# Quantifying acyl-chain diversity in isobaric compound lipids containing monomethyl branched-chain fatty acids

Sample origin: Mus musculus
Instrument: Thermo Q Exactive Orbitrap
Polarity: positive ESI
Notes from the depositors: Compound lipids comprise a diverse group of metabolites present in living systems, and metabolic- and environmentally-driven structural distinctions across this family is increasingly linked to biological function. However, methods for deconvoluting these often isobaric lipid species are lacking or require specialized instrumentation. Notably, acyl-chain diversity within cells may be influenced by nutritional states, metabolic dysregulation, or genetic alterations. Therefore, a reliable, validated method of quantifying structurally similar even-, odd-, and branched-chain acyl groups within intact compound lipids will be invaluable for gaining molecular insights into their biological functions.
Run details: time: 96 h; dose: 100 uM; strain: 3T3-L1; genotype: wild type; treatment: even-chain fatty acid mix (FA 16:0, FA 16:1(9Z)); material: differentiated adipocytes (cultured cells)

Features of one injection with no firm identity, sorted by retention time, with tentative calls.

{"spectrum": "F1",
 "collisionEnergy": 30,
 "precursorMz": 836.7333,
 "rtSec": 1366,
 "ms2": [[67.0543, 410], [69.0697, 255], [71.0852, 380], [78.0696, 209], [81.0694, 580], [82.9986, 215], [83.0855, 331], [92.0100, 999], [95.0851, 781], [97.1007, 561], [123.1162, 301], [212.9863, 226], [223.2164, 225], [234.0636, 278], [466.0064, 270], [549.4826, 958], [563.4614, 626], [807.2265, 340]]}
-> Best ion formula, uncertain: C51H98NO7+. Estimated probability 0.52.
Peaks: m/z 67.0543 C5H7+ | m/z 69.0697 C5H9+ | m/z 71.0852 C5H11+ | m/z 81.0694 C6H9+ | m/z 83.0855 C6H11+ | m/z 95.0851 C7H11+ | m/z 97.1007 C7H13+ | m/z 123.1162 C9H15+

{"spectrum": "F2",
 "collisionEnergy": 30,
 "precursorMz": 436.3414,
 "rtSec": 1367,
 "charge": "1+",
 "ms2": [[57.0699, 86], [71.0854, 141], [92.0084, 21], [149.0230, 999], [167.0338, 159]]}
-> C26H46NO4+; most likely C26H42O4 as [M+NH4]+. No structure assigned. Class: Benzene and substituted derivatives. Estimated probability 0.93.
Structure candidates for C26H42O4 [M+NH4]+, most likely first: Dinonyl phthalate, CCCCCCCCCOC(=O)c1ccccc1C(=O)OCCCCCCCCC 0.11 | Octyl decyl phthalate, CCCCCCCCCCOC(=O)c1ccccc1C(=O)OCCCCCCCC 0.05 | 1-O-heptyl 2-O-undecyl benzene-1,2-dicarboxylate, CCCCCCCCCCCOC(=O)c1ccccc1C(=O)OCCCCCCC 0.04 | bis(2-ethylheptyl) benzene-1,2-dicarboxylate, CCCCCC(CC)COC(=O)c1ccccc1C(=O)OCC(CC)CCCCC 0.03 | something else 0.77
Peaks: m/z 57.0699 C4H9+ | m/z 71.0854 C5H11+ | m/z 149.0230 C8H5O3+ | m/z 167.0338 C8H7O4+

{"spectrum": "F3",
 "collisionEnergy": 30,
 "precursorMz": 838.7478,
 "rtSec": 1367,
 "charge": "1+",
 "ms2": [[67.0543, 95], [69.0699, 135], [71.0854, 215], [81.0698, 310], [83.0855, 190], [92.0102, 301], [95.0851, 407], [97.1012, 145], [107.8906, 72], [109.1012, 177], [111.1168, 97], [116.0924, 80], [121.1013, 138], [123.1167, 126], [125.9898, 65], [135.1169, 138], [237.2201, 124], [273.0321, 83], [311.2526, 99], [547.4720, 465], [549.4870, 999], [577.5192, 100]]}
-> Best ion formula, uncertain: C51H100NO7+.
Peaks: m/z 67.0543 C5H7+ | m/z 69.0699 C5H9+ | m/z 71.0854 C5H11+ | m/z 81.0698 C6H9+ | m/z 83.0855 C6H11+ | m/z 95.0851 C7H11+ | m/z 97.1012 C7H13+ | m/z 109.1012 C8H13+ | m/z 111.1168 C8H15+ | m/z 121.1013 C9H13+ | m/z 123.1167 C9H15+ | m/z 135.1169 C10H15+ | m/z 237.2201 C16H29O+ | m/z 549.4870 C35H65O4+ | m/z 577.5192 C37H69O4+

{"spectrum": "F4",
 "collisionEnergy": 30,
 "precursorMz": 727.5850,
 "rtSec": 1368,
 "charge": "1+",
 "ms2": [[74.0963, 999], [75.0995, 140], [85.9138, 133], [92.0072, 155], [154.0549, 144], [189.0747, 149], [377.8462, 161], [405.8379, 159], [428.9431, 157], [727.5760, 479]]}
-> Ion formula C44H80NaO6+; adduct and structure open. This ion alone may not settle the call. Some main peaks are unassigned, so the spectrum may be mixed.

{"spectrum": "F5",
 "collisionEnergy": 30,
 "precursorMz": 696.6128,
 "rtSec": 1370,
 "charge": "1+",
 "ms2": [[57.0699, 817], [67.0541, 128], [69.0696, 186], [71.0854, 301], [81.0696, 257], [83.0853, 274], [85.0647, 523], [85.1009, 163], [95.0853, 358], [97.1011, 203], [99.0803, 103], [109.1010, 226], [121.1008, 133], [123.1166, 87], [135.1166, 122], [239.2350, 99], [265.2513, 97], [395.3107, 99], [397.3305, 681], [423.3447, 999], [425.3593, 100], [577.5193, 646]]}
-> Best ion formula, uncertain: C42H82NO6+.
Peaks: m/z 57.0699 C4H9+ | m/z 67.0541 C5H7+ | m/z 69.0696 C5H9+ | m/z 71.0854 C5H11+ | m/z 81.0696 C6H9+ | m/z 83.0853 C6H11+ | m/z 85.0647 C5H9O+ | m/z 85.1009 C6H13+ | m/z 95.0853 C7H11+ | m/z 97.1011 C7H13+ | m/z 99.0803 C6H11O+ | m/z 109.1010 C8H13+ | m/z 121.1008 C9H13+ | m/z 123.1166 C9H15+ | m/z 135.1166 C10H15+ | m/z 265.2513 C18H33O+ | m/z 397.3305 C24H45O4+ | m/z 423.3447 C26H47O4+ | m/z 577.5193 C37H69O4+

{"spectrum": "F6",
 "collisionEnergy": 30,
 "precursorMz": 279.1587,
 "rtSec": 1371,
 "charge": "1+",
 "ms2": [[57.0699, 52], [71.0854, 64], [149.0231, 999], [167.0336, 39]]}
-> Tentatively MEHP, CCCCC(CC)COC(=O)c1ccccc1C(=O)O (C16H22O4, [M+H]+). Class: Benzene and substituted derivatives. Estimated probability 0.67.
Structure candidates for C16H22O4 [M+H]+, most likely first: MEHP, CCCCC(CC)COC(=O)c1ccccc1C(=O)O 0.67 | Octyl hydrogen phthalate, CCCCCCCCOC(=O)c1ccccc1C(=O)O 0.04 | something else 0.29
Peaks: m/z 57.0699 C4H9+ | m/z 71.0854 C5H11+ | m/z 149.0231 C8H5O3+

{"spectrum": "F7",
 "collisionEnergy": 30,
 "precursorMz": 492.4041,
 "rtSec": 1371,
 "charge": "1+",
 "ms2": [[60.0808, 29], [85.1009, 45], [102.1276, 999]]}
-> Best ion formula, uncertain: C30H54NO4+. Estimated probability 0.81.
Peaks: m/z 85.1009 C6H13+

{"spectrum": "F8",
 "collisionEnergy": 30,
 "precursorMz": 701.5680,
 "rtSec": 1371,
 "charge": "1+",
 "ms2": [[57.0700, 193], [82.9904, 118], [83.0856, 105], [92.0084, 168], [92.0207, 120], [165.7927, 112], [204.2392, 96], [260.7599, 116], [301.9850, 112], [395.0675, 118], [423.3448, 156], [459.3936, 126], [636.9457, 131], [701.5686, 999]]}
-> Ion formula C42H78NaO6+; adduct and structure open. This ion alone may not settle the call.

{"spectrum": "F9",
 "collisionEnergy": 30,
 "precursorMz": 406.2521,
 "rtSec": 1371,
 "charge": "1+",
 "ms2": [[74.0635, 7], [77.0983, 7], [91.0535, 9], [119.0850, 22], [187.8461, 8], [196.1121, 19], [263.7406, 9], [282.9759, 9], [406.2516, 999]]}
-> [M+H]+ of C30H31N, probably diAMS, CC(C)(c1ccccc1)c1ccc(Nc2ccc(C(C)(C)c3ccccc3)cc2)cc1. Class: Benzene and substituted derivatives. Estimated probability 0.81.
Structure candidates for C30H31N [M+H]+, most likely first: diAMS, CC(C)(c1ccccc1)c1ccc(Nc2ccc(C(C)(C)c3ccccc3)cc2)cc1 0.81 | CC(C)(c1ccccc1)c1ccc(Nc2cccc(C(C)(C)c3ccccc3)c2)cc1 0.07 | CC(C)(c1ccccc1)c1cccc(Nc2cccc(C(C)(C)c3ccccc3)c2)c1 0.04 | something else 0.08
Peaks: m/z 91.0535 C7H7+ | m/z 119.0850 C9H11+ (*C(C)(C)c1ccccc1) | m/z 196.1121 C14H14N+ | m/z 406.2516 C30H32N+ precursor

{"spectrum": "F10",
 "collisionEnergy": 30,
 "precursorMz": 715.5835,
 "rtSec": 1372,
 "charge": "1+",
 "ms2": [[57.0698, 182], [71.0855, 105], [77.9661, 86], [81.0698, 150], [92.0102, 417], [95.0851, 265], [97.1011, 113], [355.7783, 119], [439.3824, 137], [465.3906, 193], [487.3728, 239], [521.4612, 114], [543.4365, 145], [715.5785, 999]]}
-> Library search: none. No confident formula. Fragments with one fitting formula: 97.1011 C7H13+, 95.0851 C7H11+, 81.0698 C6H9+, 71.0855 C5H11+, 57.0698 C4H9+.

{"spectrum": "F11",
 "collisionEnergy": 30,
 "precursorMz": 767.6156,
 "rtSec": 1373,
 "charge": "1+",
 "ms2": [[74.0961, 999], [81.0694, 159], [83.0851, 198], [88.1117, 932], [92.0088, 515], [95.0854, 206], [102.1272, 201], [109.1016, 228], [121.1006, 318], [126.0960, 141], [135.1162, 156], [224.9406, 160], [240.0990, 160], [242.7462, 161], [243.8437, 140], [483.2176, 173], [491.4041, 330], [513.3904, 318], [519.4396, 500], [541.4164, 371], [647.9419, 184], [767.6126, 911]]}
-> Best ion formula, uncertain: C47H84NaO6+.

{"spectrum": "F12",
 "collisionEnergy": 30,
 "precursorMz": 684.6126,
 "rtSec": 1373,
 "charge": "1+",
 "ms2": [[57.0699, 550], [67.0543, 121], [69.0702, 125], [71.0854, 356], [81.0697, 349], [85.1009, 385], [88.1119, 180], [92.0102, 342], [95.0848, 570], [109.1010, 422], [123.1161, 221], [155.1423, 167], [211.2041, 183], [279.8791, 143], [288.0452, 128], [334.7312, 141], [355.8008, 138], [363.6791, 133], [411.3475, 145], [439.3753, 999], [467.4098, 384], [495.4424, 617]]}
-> Ion formula C41H82NO6+; adduct and structure open. Class: Glycerolipids. Estimated probability 1.00.
Peaks: m/z 57.0699 C4H9+ | m/z 67.0543 C5H7+ | m/z 69.0702 C5H9+ | m/z 71.0854 C5H11+ | m/z 81.0697 C6H9+ | m/z 85.1009 C6H13+ | m/z 95.0848 C7H11+ | m/z 109.1010 C8H13+ | m/z 123.1161 C9H15+ | m/z 155.1423 C10H19O+ | m/z 211.2041 C14H27O+ | m/z 467.4098 C29H55O4+

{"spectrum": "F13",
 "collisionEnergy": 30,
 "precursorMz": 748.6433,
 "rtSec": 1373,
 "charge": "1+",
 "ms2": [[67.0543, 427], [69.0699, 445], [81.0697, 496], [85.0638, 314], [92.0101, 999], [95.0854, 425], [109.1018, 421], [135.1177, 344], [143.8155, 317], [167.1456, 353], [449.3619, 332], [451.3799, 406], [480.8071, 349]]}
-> C46H86NO6+; most likely C46H82O6 as [M+NH4]+. No structure assigned. Estimated probability 0.89.
Structure candidates for C46H86NO6 [M]+, most likely first: CCCCCCCCC=CCCCCCCCC(=O)OCC(COC(=O)CCCCCCCC=CCCCCCCCC)OC(=O)CCC[N+](C)(C)C 0.11 | something else 0.89
Peaks: m/z 67.0543 C5H7+ | m/z 69.0699 C5H9+ | m/z 81.0697 C6H9+ | m/z 85.0638 C5H9O+ | m/z 95.0854 C7H11+ | m/z 109.1018 C8H13+ | m/z 449.3619 C28H49O4+

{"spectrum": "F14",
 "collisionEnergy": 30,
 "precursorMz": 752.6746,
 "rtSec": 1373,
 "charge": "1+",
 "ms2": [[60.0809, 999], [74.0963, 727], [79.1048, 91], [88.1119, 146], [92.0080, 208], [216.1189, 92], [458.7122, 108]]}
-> Best ion formula, uncertain: C46H90NO6+. Estimated probability 0.68.

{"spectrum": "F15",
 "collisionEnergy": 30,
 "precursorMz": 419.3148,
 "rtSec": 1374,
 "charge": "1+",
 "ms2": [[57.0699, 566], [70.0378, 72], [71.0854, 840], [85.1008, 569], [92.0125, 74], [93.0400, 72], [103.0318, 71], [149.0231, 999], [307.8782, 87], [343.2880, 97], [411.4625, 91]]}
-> C26H43O4+; most likely C26H42O4 as [M+H]+. No structure assigned. Class: Benzene and substituted derivatives. Estimated probability 0.96.
Structure candidates for C26H42O4 [M+H]+, most likely first: Diisononyl phthalate, CC(C)CCCCCCOC(=O)c1ccccc1C(=O)OCCCCCCC(C)C 0.30 | Bis(3,5,5-trimethylhexyl) phthalate, CC(CCOC(=O)c1ccccc1C(=O)OCCC(C)CC(C)(C)C)CC(C)(C)C 0.05 | bis(2,4-dimethylheptyl) benzene-1,2-dicarboxylate, CCCC(C)CC(C)COC(=O)c1ccccc1C(=O)OCC(C)CC(C)CCC 0.03 | something else 0.62
Peaks: m/z 57.0699 C4H9+ | m/z 71.0854 C5H11+ | m/z 85.1008 C6H13+ | m/z 149.0231 C8H5O3+

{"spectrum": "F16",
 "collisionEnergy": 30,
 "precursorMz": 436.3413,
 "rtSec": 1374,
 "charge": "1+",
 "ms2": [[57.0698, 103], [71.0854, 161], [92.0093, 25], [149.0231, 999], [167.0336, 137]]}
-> C26H46NO4+; most likely C26H42O4 as [M+NH4]+. No structure assigned. Class: Benzene and substituted derivatives. Estimated probability 0.93.
Structure candidates for C26H42O4 [M+NH4]+, most likely first: Dinonyl phthalate, CCCCCCCCCOC(=O)c1ccccc1C(=O)OCCCCCCCCC 0.11 | Octyl decyl phthalate, CCCCCCCCCCOC(=O)c1ccccc1C(=O)OCCCCCCCC 0.05 | 1-O-heptyl 2-O-undecyl benzene-1,2-dicarboxylate, CCCCCCCCCCCOC(=O)c1ccccc1C(=O)OCCCCCCC 0.04 | bis(2-ethylheptyl) benzene-1,2-dicarboxylate, CCCCCC(CC)COC(=O)c1ccccc1C(=O)OCC(CC)CCCCC 0.03 | something else 0.77
Peaks: m/z 57.0698 C4H9+ | m/z 71.0854 C5H11+ | m/z 149.0231 C8H5O3+ | m/z 167.0336 C8H7O4+

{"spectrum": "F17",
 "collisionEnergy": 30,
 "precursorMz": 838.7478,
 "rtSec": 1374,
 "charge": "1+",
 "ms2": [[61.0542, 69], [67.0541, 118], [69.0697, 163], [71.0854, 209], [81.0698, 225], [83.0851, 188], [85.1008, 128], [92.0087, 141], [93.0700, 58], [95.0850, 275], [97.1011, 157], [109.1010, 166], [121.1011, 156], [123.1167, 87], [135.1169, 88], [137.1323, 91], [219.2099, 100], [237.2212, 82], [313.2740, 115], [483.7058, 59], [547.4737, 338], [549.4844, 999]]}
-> Ion formula C51H100NO7+; adduct and structure open. Class: Glycerolipids. Estimated probability 0.96.
Peaks: m/z 67.0541 C5H7+ | m/z 69.0697 C5H9+ | m/z 71.0854 C5H11+ | m/z 81.0698 C6H9+ | m/z 83.0851 C6H11+ | m/z 85.1008 C6H13+ | m/z 93.0700 C7H9+ | m/z 95.0850 C7H11+ | m/z 97.1011 C7H13+ | m/z 109.1010 C8H13+ | m/z 121.1011 C9H13+ | m/z 123.1167 C9H15+ | m/z 135.1169 C10H15+ | m/z 137.1323 C10H17+ | m/z 219.2099 C16H27+ | m/z 237.2212 C16H29O+ | m/z 313.2740 C19H37O3+

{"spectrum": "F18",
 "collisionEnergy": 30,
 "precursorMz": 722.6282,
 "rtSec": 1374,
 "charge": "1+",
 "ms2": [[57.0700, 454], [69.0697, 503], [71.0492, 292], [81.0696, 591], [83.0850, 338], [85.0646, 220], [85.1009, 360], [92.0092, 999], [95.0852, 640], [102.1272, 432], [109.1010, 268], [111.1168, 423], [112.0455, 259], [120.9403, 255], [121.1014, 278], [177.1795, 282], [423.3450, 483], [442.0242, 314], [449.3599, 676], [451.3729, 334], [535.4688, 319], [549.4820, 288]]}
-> Best ion formula, uncertain: C44H84NO6+. Estimated probability 0.79.
Peaks: m/z 57.0700 C4H9+ | m/z 69.0697 C5H9+ | m/z 71.0492 C4H7O+ | m/z 81.0696 C6H9+ | m/z 83.0850 C6H11+ | m/z 85.0646 C5H9O+ | m/z 85.1009 C6H13+ | m/z 95.0852 C7H11+ | m/z 109.1010 C8H13+ | m/z 111.1168 C8H15+ | m/z 121.1014 C9H13+ | m/z 423.3450 C26H47O4+ | m/z 449.3599 C28H49O4+

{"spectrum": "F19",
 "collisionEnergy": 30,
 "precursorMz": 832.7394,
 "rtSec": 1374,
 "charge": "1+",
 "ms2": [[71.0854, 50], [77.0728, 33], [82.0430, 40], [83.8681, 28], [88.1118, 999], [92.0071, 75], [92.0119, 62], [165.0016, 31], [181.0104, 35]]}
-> Best ion formula, uncertain: C52H98NO6+. This scan alone may not settle the call. Estimated probability 0.84.
Peaks: m/z 71.0854 C5H11+ | m/z 88.1118 C5H14N+

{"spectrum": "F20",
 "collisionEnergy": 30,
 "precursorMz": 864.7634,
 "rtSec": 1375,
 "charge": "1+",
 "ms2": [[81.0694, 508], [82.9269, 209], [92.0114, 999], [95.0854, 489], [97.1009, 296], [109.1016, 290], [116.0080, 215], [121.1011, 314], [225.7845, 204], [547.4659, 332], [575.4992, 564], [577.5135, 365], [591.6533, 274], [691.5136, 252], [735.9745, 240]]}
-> Best ion formula, uncertain: C53H102NO7+. This scan alone may not settle the call.

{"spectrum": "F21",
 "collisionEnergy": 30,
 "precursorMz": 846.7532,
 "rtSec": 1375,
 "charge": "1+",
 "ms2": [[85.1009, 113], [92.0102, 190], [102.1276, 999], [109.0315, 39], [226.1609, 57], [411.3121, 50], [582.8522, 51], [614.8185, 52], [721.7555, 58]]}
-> Best ion formula, uncertain: C53H100NO6+. Estimated probability 0.78.
Peaks: m/z 85.1009 C6H13+ | m/z 721.7555 C52H97+

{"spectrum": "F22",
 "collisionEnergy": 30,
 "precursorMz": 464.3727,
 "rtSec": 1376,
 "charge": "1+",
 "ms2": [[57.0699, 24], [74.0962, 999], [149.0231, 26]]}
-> Best ion formula, uncertain: C28H50NO4+. Estimated probability 0.78.
Peaks: m/z 74.0962 C4H12N+
